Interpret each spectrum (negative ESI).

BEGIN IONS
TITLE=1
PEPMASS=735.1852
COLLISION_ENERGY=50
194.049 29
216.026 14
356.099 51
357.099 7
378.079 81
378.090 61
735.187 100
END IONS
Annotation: Candidate ion formulas, none certain: C27H35N4O20- (100% of fragment height). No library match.

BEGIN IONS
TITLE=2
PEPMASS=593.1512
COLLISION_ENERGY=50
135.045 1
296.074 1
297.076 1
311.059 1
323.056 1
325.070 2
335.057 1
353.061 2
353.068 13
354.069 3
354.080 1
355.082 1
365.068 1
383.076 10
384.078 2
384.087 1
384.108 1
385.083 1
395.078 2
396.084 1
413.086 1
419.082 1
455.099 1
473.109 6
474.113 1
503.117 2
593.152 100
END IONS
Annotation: Vicenin 2, O=c1cc(-c2ccc(O)cc2)oc2c(C3OC(CO)C(O)C(O)C3O)c(O)c(C3OC(CO)C(O)C(O)C3O)c(O)c12 or a close isomer (C27H30O15, [M-H]-).

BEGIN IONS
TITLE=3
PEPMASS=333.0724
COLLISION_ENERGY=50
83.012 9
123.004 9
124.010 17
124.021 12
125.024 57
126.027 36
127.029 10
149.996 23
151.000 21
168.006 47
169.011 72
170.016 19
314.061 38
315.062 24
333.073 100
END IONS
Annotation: Likely formula C15H14N2O7 ([M-H]-, ion C15H13N2O7-). Confidence 0.70.
Possible structures for C15H14N2O7 [M-H]- (probability): O=C(OCCNc1ccccc1[N+](=O)[O-])c1cc(O)c(O)c(O)c1 (in silico) (0.13); not listed (0.87)
Fragment ions: 125.024 C6H5O3-; 151.000 C2H3N2O6-; 168.006 C7H4O5-•; 169.011 C2H5N2O7-; 315.062 C15H11N2O6- (H2O lost); 333.073 C15H13N2O7- (precursor)

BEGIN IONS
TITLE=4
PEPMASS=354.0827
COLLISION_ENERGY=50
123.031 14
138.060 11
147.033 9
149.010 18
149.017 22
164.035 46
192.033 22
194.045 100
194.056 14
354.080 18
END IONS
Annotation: Likely formula C15H17NO9 ([M-H]-, ion C15H16NO9-). Confidence 0.72.
Fragment ions: 164.035 C8H6NO3-; 194.045 C9H8NO4-; 354.080 C15H16NO9- (precursor)

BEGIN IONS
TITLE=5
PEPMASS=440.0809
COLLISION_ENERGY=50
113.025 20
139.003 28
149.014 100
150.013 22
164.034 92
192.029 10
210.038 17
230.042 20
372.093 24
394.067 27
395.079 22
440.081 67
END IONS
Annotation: Likely formula C15H19NO10 ([M-H+HCOONa]-, ion C16H19NNaO12-). Another ion of the same compound would help confirm this. Confidence 0.88.
Fragment ions: 113.025 C5H5O3-; 164.034 C6H7NNaO3-; 192.029 C7H7NNaO4-; 210.038 C7H9NNaO5-; 372.093 C15H18NO10- (CHNaO2 lost); 440.081 C16H19NNaO12- (precursor)

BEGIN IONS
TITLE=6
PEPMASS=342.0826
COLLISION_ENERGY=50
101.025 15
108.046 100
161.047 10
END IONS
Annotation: Tentative composition C14H16NO9-. Confidence 0.89.
Fragment ions: 101.025 C4H5O3-; 108.046 C6H6NO-

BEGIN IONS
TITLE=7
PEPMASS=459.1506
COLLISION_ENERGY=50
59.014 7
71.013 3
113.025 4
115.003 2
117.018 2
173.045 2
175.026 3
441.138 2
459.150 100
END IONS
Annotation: Likely formula C20H28O12 ([M-H]-, ion C20H27O12-). Confidence 0.89.
Fragment ions: 59.014 C2H3O2-; 113.025 C5H5O3-; 115.003 C4H3O4-; 117.018 C4H5O4-; 173.045 C7H9O5-; 459.150 C20H27O12- (precursor)

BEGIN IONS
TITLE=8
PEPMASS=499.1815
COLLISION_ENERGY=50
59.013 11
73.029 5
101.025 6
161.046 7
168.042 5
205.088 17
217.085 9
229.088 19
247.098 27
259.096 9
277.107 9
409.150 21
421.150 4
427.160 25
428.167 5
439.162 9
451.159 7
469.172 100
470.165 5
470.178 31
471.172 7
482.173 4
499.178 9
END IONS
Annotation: Tentative composition C23H31O12-. Confidence 0.59.
Fragment ions: 59.013 C2H3O2-; 73.029 C3H5O2-; 101.025 C4H5O3-; 161.046 C6H9O5-; 205.088 C12H13O3-; 229.088 C14H13O3-; 247.098 C14H15O4-; 277.107 C15H17O5-; 409.150 C20H25O9- (C3H6O3 lost); 421.150 C21H25O9- (C2H6O3 lost); 427.160 C20H27O10- (C3H4O2 lost); 439.162 C21H27O10- (C2H4O2 lost); 469.172 C22H29O11- (CH2O lost); 499.178 C23H31O12- (precursor)

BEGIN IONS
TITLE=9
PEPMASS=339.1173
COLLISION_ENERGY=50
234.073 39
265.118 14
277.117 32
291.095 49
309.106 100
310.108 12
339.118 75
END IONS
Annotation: The ion is C13H20N2NaO7-. Another ion of the same compound would help confirm this.

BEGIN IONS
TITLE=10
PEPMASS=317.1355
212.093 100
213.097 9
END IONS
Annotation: Likely formula C13H22N2O7 ([M-H]-, ion C13H21N2O7-). This scan alone may not settle the call. Confidence 0.93.
Fragment ions: 212.093 C10H14NO4-

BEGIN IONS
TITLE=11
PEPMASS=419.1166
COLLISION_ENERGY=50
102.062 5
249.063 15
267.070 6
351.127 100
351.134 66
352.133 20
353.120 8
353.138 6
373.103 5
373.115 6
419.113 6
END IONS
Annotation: Tentative composition C15H24NaO12-. Another ion of the same compound would help confirm this.

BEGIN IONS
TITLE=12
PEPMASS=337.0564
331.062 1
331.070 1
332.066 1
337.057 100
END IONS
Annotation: The ion is C15H13O9-. May be an in-source fragment.

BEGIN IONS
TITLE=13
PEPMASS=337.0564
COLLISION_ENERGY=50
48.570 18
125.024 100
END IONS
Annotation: Likely formula C15H14O9 ([M-H]-, ion C15H13O9-). This scan alone may not settle the call. Confidence 0.77.
Fragment ions: 125.024 C6H5O3-

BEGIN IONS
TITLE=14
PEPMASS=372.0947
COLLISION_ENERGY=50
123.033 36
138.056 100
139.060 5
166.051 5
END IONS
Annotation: Tentative composition C15H18NO10-. Confidence 0.84.
Fragment ions: 123.033 C6H5NO2-•; 138.056 C7H8NO2-; 166.051 C8H8NO3-

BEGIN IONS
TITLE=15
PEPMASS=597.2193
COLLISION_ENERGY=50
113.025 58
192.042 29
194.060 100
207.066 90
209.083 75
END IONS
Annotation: Tentative composition C28H37O14-. This scan alone may not settle the call. Confidence 0.87.
Fragment ions: 113.025 C5H5O3-; 192.042 C10H8O4-•; 207.066 C11H11O4-; 209.083 C11H13O4-

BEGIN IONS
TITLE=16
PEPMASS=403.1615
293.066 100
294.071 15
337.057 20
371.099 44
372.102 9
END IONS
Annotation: Tentative composition C18H27O10-. This scan alone may not settle the call. Much of the strong signal is not assigned to this ion.

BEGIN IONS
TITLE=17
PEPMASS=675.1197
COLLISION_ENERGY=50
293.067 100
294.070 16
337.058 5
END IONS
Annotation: Tentative composition C30H27O18-. Confidence 0.53.
Fragment ions: 293.067 C14H13O7-

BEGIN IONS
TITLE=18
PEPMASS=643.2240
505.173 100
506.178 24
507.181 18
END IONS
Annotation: The ion is C29H39O16-. This scan alone may not settle the call.

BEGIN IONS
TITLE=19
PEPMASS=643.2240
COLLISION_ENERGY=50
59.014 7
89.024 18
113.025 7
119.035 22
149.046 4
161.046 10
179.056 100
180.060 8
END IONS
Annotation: Likely formula C28H38O14 ([M+HCOO]-, ion C29H39O16-). Confidence 0.98.
Possible structures for C28H38O14 [M+HCOO]- (probability): COc1cc(C(OC2OC(CO)C(O)C(O)C2O)C(CO)Oc2c(OC)cc(C=CCO)cc2OC)cc(OC)c1O (0.29); COc1cc(C(O)C(COC2OC(CO)C(O)C(O)C2O)Oc2c(OC)cc(CC=CO)cc2OC)cc(OC)c1O (0.12); COc1cc(C(O)C(COC2C(O)OC(CO)C(O)C2O)Oc2c(OC)cc(C=CCO)cc2OC)cc(OC)c1O (0.04); not listed (0.55)
Fragment ions: 59.014 C2H3O2-; 89.024 C3H5O3-; 113.025 C5H5O3-; 119.035 C4H7O4-; 149.046 C5H9O5-; 161.046 C6H9O5-; 179.056 C6H11O6-
